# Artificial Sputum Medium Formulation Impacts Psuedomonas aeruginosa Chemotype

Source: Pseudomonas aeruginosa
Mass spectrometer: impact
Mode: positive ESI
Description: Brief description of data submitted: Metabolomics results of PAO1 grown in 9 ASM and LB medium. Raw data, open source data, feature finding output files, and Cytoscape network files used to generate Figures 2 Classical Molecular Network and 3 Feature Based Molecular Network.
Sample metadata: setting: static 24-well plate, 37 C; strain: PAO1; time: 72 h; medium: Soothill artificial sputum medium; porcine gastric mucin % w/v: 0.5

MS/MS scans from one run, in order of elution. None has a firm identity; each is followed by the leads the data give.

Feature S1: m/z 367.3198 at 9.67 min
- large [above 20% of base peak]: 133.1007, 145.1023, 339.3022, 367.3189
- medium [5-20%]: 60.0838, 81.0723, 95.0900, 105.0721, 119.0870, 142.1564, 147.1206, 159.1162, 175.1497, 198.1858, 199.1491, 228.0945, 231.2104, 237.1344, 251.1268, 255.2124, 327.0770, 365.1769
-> Fragments with one fitting formula: 159.1162 C12H15+, 133.1007 C10H13+.

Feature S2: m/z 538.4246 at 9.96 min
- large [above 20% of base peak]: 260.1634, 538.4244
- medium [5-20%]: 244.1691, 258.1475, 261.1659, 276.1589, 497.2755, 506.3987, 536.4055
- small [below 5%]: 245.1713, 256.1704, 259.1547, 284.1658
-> Ion formula probably C35H56NO3+. Confidence 0.66.
Assigned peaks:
244.1691 = C16H22NO+
256.1704 = C17H22NO+
258.1475 = C16H20NO2+
260.1634 = C16H22NO2+
276.1589 = C16H22NO3+
506.3987 = C34H52NO2+
538.4244 = C35H56NO3+ (precursor)

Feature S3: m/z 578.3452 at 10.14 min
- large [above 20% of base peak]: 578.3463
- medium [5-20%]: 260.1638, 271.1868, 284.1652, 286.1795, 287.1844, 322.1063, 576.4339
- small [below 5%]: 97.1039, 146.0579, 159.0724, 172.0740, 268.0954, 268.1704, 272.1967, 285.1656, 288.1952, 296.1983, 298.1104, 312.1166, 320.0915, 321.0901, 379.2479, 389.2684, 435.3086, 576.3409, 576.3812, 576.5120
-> Ion formula probably C33H49NNaO6+. A better scan would help confirm this. Confidence 0.76.
Assigned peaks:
146.0579 = C7H9NNaO+
260.1638 = C16H22NO2+
268.0954 = C16H14NO3+
268.1704 = C18H22NO+
271.1868 = C13H28NaO4+
272.1967 = C16H27NNaO+
284.1652 = C18H22NO2+
286.1795 = C18H24NO2+
288.1952 = C18H26NO2+
296.1983 = C18H27NNaO+
379.2479 = C22H35O5+
389.2684 = C24H37O4+
578.3463 = C33H49NNaO6+ (precursor)

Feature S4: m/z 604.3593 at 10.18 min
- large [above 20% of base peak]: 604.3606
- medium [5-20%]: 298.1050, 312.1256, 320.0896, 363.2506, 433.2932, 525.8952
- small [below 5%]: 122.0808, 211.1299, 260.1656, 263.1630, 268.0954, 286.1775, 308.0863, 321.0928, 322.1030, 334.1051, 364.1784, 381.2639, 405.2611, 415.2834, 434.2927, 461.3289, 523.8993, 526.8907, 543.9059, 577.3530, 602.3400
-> Fragments with one fitting formula: 122.0808 C4H12NO3+.

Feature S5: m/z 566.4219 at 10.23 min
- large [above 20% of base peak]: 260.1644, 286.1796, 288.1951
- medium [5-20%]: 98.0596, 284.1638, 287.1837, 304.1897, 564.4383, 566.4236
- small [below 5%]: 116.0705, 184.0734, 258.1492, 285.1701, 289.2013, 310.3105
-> Candidate ion formulas, none certain: C29H60NO9+ 0.14.

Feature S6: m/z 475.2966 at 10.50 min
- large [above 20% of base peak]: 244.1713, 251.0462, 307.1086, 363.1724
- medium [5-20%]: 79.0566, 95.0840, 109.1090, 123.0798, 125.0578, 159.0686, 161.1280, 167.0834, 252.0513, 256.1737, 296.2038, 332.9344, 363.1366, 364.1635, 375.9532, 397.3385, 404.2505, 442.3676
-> Ion formula probably C28H44O4P+. Confidence 0.62.
Candidates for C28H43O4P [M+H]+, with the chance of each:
CC(C)(C)CC(C)(C)c1ccc(OP(=O)(O)Oc2ccc(C(C)(C)CC(C)(C)C)cc2)cc1: 0.27
bis(4-tert-butylphenyl) 2-ethylhexyl phosphate, CCCCC(CC)COP(=O)(Oc1ccc(C(C)(C)C)cc1)Oc1ccc(C(C)(C)C)cc1: 0.04
bis(4-octylphenyl) hydrogen phosphate, CCCCCCCCc1ccc(OP(=O)(O)Oc2ccc(CCCCCCCC)cc2)cc1: 0.03
not listed: 0.66
Assigned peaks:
123.0798 = C8H11O+
167.0834 = C6H16O3P+
251.0462 = C12H12O4P+
307.1086 = C16H20O4P+
363.1724 = C20H28O4P+

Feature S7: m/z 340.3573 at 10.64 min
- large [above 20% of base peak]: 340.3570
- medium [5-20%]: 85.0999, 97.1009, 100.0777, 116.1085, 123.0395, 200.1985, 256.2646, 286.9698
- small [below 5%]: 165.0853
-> Ion formula probably C22H46NO+. A better scan would help confirm this.

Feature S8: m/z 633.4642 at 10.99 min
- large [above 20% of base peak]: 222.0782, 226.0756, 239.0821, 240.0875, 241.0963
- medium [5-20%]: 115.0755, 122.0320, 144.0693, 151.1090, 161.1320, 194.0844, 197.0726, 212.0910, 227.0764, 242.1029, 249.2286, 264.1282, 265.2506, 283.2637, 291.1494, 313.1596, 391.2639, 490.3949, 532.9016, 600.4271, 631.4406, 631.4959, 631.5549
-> Fragments with one fitting formula: 161.1320 C12H17+, 115.0755 C6H11O2+.
